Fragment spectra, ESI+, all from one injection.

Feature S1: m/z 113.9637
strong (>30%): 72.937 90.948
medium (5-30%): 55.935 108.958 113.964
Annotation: Likely inorganic or metal-containing ion. It comes off at 1.6 min.

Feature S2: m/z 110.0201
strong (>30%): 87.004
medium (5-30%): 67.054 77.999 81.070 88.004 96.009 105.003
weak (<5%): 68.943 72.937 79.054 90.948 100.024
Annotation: Likely magnesium adduct ion: MgC2H4N3O+. This scan alone may not settle the call. It comes off at 2.3 min.

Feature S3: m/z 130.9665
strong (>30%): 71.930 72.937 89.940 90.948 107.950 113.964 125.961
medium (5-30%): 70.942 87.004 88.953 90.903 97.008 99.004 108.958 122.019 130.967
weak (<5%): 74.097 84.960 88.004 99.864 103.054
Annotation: Likely inorganic or metal-containing ion. It comes off at 2.1 min.

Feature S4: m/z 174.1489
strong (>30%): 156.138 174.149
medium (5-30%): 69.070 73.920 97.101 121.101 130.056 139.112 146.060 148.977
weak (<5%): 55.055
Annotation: Tentatively 9-aminononanoic acid, NCCCCCCCCC(=O)O (C9H19NO2, [M+H]+). It comes off at 1.7 min.
Possible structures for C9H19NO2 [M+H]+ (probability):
- 9-aminononanoic acid, NCCCCCCCCC(=O)O: 0.65
- not listed: 0.35

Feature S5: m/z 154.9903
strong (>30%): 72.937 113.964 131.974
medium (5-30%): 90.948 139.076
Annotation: Likely inorganic or metal-containing ion. It comes off at 2.0 min.

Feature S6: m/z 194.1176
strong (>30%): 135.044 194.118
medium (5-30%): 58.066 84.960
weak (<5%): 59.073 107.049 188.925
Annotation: Tentatively (4-carboxyphenyl)methyl-trimethylazanium, C[N+](C)(C)Cc1ccc(C(=O)O)cc1 (C11H16NO2, [M]+). It comes off at 1.6 min.
Possible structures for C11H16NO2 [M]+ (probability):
- (4-carboxyphenyl)methyl-trimethylazanium, C[N+](C)(C)Cc1ccc(C(=O)O)cc1: 0.56
- (3-carboxyphenyl)methyl-trimethylazanium, C[N+](C)(C)Cc1cccc(C(=O)O)c1: 0.06
- not listed: 0.38

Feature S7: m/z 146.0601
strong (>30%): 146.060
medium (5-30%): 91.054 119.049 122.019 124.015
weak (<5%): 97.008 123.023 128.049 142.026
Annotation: The ion is C9H8NO+. It comes off at 2.6 min.

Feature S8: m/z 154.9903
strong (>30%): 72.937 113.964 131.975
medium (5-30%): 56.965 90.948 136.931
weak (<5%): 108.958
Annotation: Likely inorganic or metal-containing ion. It comes off at 1.5 min.

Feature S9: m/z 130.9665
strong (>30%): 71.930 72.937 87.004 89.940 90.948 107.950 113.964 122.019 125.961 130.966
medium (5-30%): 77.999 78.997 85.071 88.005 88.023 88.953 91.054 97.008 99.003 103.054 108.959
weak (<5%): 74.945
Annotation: Likely iron adduct ion: FeC2H5NO2+. It comes off at 2.6 min.

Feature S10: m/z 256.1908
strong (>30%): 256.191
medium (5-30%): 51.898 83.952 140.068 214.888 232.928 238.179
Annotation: Tentative composition C14H26NO3+. This scan alone may not settle the call. It comes off at 2.1 min.

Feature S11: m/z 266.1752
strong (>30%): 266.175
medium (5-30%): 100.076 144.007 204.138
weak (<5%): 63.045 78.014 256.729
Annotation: Fragments: 204.138 C13H18NO+, 100.076 C5H10NO+, 63.045 C2H7O2+. C15H24NO3+; most likely C15H23NO3 as [M+H]+. No structure assigned. It comes off at 2.5 min.
Possible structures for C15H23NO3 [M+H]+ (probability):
- 1-(2,5-dimethylphenoxy)-3-morpholin-4-ylpropan-2-ol, Cc1ccc(C)c(OCC(O)CN2CCOCC2)c1: 0.17
- not listed: 0.83

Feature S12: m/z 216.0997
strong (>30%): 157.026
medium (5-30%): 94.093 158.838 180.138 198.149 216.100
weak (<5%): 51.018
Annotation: Tentative composition C11H15NNaO2+. It comes off at 2.0 min.
Possible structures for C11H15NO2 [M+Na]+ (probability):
- 2-phenyl-2-(trimethylazaniumyl)acetate, C[N+](C)(C)C(C(=O)[O-])c1ccccc1: 0.10
- not listed: 0.90

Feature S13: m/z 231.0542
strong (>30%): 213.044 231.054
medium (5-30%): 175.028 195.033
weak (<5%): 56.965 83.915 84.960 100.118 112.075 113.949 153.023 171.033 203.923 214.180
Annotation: Likely metal adduct ion. It comes off at 2.7 min.

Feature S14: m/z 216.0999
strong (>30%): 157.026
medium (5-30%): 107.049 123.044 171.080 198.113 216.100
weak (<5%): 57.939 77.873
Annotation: C11H15NNaO2+; most likely C11H15NO2 as [M+Na]+. No structure assigned. This scan alone may not settle the call. It comes off at 2.5 min.

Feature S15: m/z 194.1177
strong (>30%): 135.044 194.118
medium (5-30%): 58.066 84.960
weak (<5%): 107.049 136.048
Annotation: Tentatively (4-carboxyphenyl)methyl-trimethylazanium, C[N+](C)(C)Cc1ccc(C(=O)O)cc1 (C11H16NO2, [M]+). It comes off at 2.1 min.
Possible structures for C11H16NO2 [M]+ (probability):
- (4-carboxyphenyl)methyl-trimethylazanium, C[N+](C)(C)Cc1ccc(C(=O)O)cc1: 0.57
- (3-carboxyphenyl)methyl-trimethylazanium, C[N+](C)(C)Cc1cccc(C(=O)O)c1: 0.06
- not listed: 0.37

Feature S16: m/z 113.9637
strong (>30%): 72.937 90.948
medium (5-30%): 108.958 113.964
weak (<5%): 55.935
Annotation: Likely inorganic or metal-containing ion. It comes off at 2.1 min.

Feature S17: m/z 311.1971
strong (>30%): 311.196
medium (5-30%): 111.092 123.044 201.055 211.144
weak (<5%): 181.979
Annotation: Tentative composition C16H27N2O4+. Another ion of the same compound would help confirm this. It comes off at 2.2 min.

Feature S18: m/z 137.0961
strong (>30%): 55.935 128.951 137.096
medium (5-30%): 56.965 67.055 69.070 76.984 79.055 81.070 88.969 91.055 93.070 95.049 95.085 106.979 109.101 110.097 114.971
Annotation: The ion is C9H13O+. It comes off at 2.5 min.

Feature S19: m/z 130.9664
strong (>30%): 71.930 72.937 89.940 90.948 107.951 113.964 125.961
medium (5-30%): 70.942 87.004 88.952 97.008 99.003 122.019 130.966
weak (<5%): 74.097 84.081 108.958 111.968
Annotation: Likely inorganic or metal-containing ion. It comes off at 1.6 min.

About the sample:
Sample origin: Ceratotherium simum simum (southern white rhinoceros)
MS platform: Q Exactive
Setting: zoo
Health: healthy
Sex: female
Material: feces
Extract: methanol-water (1:1)
Method: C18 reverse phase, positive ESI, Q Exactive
Latitude and longitude as deposited: 32.88 N, 117.23 W
Title: SD Zoo - Rhino fecal samples 2019
Accession: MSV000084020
